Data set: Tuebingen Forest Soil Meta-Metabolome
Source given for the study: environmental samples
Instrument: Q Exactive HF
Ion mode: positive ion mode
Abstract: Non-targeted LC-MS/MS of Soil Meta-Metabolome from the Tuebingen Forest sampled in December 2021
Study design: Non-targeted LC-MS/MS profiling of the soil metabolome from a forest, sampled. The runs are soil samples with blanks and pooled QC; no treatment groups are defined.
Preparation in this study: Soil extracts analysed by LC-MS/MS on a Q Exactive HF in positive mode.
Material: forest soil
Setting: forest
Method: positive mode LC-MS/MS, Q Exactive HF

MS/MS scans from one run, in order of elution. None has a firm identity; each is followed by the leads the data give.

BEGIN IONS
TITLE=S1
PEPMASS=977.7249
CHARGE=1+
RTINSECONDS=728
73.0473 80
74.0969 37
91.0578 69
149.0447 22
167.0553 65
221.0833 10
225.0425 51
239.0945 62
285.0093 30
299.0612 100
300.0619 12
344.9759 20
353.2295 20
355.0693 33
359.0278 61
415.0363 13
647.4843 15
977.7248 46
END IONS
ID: Likely siloxane background ion. Estimated probability 0.95.

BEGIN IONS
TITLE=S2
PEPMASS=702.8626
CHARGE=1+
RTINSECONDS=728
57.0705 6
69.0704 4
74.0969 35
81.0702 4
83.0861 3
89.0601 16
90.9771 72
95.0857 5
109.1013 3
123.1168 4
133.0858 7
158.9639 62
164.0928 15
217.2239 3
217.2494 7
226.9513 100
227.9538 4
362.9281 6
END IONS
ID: Fragments with one fitting formula: 95.0857 C7H11+, 89.0601 C4H9O2+, 74.0969 C4H12N+, 57.0705 C4H9+. Often a marker: 89.0601 (polyethylene glycol unit); isomers are possible.

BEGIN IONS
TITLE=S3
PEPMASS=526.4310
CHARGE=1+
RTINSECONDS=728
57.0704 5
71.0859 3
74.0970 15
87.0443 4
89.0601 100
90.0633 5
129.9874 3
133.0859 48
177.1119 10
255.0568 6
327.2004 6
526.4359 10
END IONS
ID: Tentative composition C27H60NO8+. Likely class: Organooxygen compounds. Estimated probability 0.62.
Ranked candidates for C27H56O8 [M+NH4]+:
CCCCCCCCCCCCCOCCOCCOCCOCCOCCOCCOCCO 0.24
CC(C)CCCCCCCCCCOCCOCCOCCOCCOCCOCCOCCO 0.03
CCCCCCCCCCCC(C)OCCOCCOCCOCCOCCOCCOCCO (in silico) 0.03
none of these 0.70
Peak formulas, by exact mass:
57.0704 = C4H9+
526.4359 = C27H60NO8+ (precursor)

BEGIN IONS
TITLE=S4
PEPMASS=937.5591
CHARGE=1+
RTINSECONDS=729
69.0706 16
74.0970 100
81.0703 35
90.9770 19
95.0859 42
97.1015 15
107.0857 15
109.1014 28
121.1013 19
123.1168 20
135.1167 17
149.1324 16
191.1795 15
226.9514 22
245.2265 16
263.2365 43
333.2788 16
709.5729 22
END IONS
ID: Fragments with one fitting formula: 149.1324 C11H17+, 135.1167 C10H15+, 123.1168 C9H15+, 109.1014 C8H13+, 107.0857 C8H11+, 97.1015 C7H13+, 95.0859 C7H11+, 81.0703 C6H9+, 74.0970 C4H12N+.

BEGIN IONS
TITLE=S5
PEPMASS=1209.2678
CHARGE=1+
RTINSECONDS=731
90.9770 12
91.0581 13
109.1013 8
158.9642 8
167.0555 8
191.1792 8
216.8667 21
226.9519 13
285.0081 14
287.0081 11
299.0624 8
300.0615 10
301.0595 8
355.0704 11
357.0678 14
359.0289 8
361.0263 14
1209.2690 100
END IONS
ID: Fragments with one fitting formula: 109.1013 C8H13+.

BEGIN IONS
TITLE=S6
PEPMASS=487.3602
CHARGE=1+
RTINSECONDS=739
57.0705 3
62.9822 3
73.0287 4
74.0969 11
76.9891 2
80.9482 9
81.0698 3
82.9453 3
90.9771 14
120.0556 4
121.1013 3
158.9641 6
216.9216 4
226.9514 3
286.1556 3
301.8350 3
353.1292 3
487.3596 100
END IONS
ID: Composition C25H52NaO7+; not identified further. This ion alone may not settle the call.

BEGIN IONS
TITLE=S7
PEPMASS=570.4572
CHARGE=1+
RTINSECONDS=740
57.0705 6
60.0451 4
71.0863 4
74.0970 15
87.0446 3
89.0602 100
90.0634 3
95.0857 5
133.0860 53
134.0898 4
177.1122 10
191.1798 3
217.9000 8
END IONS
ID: Tentative composition C29H64NO9+. Likely class: Organooxygen compounds. Estimated probability 0.83.
Ranked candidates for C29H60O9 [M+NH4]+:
CCCCCCCCCCCCCOCCOCCOCCOCCOCCOCCOCCOCCO 0.19
none of these 0.81
Peak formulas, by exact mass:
57.0705 = C4H9+
89.0602 = C4H9O2+
95.0857 = C7H11+
177.1122 = C8H17O4+

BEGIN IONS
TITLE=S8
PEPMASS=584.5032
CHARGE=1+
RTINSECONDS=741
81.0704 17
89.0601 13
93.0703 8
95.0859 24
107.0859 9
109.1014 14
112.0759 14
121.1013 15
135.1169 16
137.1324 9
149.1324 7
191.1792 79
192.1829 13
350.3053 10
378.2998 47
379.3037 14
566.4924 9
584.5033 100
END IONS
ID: Tentative composition C38H66NO3+. This ion alone may not settle the call. Estimated probability 0.71.
Peak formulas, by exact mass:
81.0704 = C6H9+
93.0703 = C7H9+
95.0859 = C7H11+
107.0859 = C8H11+
109.1014 = C8H13+
112.0759 = C6H10NO+
135.1169 = C10H15+
137.1324 = C10H17+
149.1324 = C11H17+
191.1792 = C14H23+
350.3053 = C22H40NO2+
584.5033 = C38H66NO3+ (precursor)

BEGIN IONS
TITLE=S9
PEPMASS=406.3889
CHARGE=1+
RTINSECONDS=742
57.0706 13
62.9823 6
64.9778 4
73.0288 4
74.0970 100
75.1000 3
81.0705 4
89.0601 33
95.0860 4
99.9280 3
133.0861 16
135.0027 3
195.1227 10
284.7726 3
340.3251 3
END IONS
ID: Tentative composition C23H52NO4+. Estimated probability 0.78.
Peak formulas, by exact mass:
57.0706 = C4H9+
81.0705 = C6H9+
95.0860 = C7H11+

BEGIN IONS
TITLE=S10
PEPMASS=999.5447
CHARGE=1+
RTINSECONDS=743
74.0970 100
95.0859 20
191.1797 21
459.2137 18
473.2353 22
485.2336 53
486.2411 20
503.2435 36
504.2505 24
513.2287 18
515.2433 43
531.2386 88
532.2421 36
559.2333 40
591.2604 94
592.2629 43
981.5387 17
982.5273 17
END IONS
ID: Precursor loses H2O to 981.5387. Fragments with one fitting formula: 95.0859 C7H11+, 74.0970 C4H12N+.

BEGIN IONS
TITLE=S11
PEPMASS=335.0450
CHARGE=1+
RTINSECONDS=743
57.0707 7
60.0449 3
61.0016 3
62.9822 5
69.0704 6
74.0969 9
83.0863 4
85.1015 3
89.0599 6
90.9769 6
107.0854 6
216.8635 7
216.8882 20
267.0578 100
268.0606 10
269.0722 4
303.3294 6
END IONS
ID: Fragments with one fitting formula: 107.0854 C8H11+, 89.0599 C4H9O2+, 74.0969 C4H12N+, 69.0704 C5H9+.

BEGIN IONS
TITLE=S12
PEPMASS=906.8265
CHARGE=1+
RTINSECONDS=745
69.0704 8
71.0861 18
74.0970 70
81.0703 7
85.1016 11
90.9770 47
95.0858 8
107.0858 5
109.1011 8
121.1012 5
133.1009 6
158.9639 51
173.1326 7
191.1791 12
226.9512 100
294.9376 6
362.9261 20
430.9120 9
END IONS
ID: Fragments with one fitting formula: 173.1326 C13H17+, 109.1011 C8H13+, 95.0858 C7H11+, 85.1016 C6H13+, 81.0703 C6H9+, 74.0970 C4H12N+, 71.0861 C5H11+, 69.0704 C5H9+.

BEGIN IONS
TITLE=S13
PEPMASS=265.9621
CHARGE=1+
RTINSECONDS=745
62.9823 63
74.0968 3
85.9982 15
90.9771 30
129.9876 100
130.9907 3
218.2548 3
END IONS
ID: Likely inorganic or metal-containing ion. Estimated probability 0.80.

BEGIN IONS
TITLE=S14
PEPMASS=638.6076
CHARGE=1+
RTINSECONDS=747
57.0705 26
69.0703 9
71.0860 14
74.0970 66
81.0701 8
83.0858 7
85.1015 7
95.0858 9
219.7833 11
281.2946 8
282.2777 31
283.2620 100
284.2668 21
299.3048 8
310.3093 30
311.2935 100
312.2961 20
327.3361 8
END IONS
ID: Composition C40H80NO4+; not identified further. A better scan would help confirm this.

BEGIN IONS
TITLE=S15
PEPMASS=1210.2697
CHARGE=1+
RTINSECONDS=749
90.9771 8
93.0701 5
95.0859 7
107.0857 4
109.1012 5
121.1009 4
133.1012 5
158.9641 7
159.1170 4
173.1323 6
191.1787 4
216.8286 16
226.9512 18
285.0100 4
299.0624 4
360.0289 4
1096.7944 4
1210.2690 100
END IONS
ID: Fragments with one fitting formula: 109.1012 C8H13+, 107.0857 C8H11+, 95.0859 C7H11+, 93.0701 C7H9+.

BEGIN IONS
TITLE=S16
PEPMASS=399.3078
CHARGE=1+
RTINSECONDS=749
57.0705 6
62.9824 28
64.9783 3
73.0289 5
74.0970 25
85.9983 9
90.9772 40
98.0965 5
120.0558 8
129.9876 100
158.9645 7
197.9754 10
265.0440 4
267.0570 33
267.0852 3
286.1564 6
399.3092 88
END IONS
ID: Fragments with one fitting formula: 120.0558 C6H6N3+, 74.0970 C4H12N+, 73.0289 C3H5O2+, 57.0705 C4H9+.

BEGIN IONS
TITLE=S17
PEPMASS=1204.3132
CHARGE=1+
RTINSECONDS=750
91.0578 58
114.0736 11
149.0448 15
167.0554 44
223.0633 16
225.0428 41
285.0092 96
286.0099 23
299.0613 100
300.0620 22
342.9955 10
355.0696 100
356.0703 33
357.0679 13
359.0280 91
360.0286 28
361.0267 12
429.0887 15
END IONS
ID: Likely siloxane background ion. Estimated probability 0.95.

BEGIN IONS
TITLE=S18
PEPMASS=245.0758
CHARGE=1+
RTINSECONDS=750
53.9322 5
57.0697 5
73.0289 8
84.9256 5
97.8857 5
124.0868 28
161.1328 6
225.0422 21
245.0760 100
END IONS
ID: Fragments with one fitting formula: 124.0868 C6H10N3+, 73.0289 C3H5O2+, 57.0697 C4H9+.

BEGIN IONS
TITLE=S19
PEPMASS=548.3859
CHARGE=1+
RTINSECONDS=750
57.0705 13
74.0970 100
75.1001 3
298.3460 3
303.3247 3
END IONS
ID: Fragments with one fitting formula: 74.0970 C4H12N+, 57.0705 C4H9+.

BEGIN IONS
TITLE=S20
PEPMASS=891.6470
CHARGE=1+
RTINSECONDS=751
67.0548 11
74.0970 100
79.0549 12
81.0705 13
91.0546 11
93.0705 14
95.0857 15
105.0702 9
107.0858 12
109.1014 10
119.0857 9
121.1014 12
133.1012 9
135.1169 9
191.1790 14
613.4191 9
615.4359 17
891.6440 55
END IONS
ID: Fragments with one fitting formula: 135.1169 C10H15+, 119.0857 C9H11+, 109.1014 C8H13+, 107.0858 C8H11+, 105.0702 C8H9+, 95.0857 C7H11+, 93.0705 C7H9+, 91.0546 C7H7+, 81.0705 C6H9+, 79.0549 C6H7+, 74.0970 C4H12N+, 67.0548 C5H7+.

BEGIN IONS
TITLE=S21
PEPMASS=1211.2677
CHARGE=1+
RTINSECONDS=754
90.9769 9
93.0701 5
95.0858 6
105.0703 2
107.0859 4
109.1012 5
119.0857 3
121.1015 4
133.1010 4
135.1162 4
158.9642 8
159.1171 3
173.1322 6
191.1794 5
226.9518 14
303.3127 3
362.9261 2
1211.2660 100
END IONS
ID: Fragments with one fitting formula: 119.0857 C9H11+, 109.1012 C8H13+, 107.0859 C8H11+, 105.0703 C8H9+, 95.0858 C7H11+, 93.0701 C7H9+.

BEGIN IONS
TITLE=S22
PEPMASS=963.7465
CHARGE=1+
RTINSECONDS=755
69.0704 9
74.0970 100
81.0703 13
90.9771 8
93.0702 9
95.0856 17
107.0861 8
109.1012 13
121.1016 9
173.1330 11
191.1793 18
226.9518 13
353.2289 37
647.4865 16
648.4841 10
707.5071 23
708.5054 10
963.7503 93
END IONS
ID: Tentative composition C52H103N2O13+. This ion alone may not settle the call. Estimated probability 0.56.
Peak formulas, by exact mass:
69.0704 = C5H9+
74.0970 = C4H12N+
81.0703 = C6H9+
93.0702 = C7H9+
95.0856 = C7H11+
107.0861 = C8H11+
109.1012 = C8H13+
173.1330 = C13H17+
191.1793 = C14H23+
353.2289 = C15H33N2O7+
647.4865 = C34H67N2O9+
707.5071 = C36H71N2O11+
963.7503 = C52H103N2O13+ (precursor)

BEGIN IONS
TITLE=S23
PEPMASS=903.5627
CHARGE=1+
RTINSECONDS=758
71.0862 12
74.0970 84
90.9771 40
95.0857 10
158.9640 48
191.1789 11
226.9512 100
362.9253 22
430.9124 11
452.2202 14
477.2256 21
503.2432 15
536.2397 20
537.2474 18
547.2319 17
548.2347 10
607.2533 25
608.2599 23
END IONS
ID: Tentative composition C55H75N4O7+. This spectrum alone may not be enough to confirm it.

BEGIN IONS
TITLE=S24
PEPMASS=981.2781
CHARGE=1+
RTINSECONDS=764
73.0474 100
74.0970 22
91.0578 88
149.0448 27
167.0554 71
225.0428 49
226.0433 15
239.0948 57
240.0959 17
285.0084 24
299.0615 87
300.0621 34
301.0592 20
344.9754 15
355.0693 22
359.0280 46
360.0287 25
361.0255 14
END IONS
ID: Likely siloxane background ion. Estimated probability 0.95.

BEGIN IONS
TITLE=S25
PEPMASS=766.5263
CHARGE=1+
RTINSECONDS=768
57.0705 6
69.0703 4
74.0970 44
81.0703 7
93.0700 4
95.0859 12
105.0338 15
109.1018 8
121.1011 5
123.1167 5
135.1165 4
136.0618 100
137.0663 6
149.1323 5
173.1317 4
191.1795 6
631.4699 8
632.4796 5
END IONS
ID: Fragments with one fitting formula: 136.0618 C5H6N5+, 109.1018 C8H13+, 95.0859 C7H11+, 81.0703 C6H9+, 74.0970 C4H12N+, 57.0705 C4H9+. Often a marker: 136.0618 (protonated adenine); isomers are possible.
